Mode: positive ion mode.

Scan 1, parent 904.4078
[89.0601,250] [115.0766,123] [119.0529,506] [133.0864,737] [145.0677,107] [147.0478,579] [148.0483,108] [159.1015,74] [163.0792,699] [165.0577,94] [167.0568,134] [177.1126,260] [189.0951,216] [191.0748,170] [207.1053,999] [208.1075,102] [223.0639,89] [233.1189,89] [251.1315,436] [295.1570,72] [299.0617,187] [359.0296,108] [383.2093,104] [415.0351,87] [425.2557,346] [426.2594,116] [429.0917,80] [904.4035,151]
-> By mass alone: 89.0601 C4H9O2+. Eluted at 473 s.

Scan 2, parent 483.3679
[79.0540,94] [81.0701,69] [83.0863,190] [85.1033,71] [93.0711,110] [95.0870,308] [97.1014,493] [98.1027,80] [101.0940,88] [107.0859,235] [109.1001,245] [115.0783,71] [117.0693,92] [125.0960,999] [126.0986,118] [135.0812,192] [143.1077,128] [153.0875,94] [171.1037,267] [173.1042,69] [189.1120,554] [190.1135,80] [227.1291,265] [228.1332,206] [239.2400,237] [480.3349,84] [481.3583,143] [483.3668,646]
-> Ion formula probably C28H51O6+. Possibly formed in the source. (p = 0.79). Eluted at 463 s.
Assigned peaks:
79.0540 C6H7+
81.0701 C6H9+
83.0863 C6H11+
97.1014 C7H13+
107.0859 C8H11+
117.0693 C9H9+
125.0960 C8H13O+
135.0812 C9H11O+
143.1077 C8H15O2+
189.1120 C9H17O4+
227.1291 C12H19O4+
483.3668 C28H51O6+ (precursor)

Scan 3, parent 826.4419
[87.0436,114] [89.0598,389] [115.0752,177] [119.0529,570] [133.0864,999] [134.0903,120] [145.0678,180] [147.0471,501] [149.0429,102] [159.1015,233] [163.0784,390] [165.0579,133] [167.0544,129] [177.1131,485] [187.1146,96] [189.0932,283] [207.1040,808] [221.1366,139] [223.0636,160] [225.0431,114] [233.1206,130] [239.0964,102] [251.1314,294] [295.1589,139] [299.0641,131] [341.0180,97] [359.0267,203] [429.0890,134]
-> By mass alone: 89.0598 C4H9O2+, 87.0436 C4H7O2+. Eluted at 479 s.

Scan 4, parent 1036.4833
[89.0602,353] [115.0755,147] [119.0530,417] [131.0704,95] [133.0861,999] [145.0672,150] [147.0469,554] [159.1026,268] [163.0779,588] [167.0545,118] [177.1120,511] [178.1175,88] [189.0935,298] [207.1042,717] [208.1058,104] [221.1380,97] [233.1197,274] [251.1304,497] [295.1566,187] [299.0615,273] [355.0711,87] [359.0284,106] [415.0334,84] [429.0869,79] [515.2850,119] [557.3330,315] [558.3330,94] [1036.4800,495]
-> By mass alone: 159.1026 C8H15O3+, 89.0602 C4H9O2+. Eluted at 470 s.

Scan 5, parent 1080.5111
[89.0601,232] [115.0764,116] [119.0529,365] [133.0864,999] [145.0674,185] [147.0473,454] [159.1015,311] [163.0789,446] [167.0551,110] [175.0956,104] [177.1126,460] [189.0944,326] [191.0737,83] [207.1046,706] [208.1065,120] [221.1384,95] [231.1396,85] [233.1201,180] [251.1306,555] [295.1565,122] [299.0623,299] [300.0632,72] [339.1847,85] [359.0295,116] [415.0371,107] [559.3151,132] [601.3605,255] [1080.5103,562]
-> By mass alone: 115.0764 C6H11O2+, 89.0601 C4H9O2+. Eluted at 468 s.

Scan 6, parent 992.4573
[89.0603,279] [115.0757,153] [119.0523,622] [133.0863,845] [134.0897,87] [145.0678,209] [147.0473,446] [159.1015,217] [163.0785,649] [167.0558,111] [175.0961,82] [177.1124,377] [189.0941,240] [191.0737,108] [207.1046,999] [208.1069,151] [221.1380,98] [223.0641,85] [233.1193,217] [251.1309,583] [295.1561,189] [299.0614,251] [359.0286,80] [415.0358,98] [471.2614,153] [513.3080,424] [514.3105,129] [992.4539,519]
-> By mass alone: 115.0757 C6H11O2+, 89.0603 C4H9O2+. Eluted at 470 s.

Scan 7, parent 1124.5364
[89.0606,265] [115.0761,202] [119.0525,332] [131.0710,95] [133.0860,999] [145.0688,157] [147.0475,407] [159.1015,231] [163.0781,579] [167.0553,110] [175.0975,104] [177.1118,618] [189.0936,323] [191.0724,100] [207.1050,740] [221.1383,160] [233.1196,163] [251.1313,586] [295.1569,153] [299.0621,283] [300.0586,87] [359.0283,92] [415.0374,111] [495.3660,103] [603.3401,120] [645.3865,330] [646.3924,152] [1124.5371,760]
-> By mass alone: 131.0710 C6H11O3+, 115.0761 C6H11O2+, 89.0606 C4H9O2+. Eluted at 467 s.

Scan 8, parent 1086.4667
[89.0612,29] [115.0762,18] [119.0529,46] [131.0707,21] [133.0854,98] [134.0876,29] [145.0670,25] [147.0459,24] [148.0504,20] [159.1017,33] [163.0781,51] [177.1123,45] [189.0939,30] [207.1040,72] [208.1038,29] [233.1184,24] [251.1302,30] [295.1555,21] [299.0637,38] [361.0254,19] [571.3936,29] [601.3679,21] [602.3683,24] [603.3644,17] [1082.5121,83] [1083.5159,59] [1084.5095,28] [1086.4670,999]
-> By mass alone: 131.0707 C6H11O3+, 115.0762 C6H11O2+. Eluted at 468 s.

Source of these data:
Organism: Homo sapiens
Mass spectrometer: maXis
Study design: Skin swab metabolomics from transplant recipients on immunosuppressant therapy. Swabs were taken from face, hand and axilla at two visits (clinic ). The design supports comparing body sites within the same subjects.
Side: Right
Time: clinic visit
Extract: methanol 100%
Treatment: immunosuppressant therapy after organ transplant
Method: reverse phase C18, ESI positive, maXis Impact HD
Clinical group: transplant recipients, chronic illness
Material: hand skin swab
Title: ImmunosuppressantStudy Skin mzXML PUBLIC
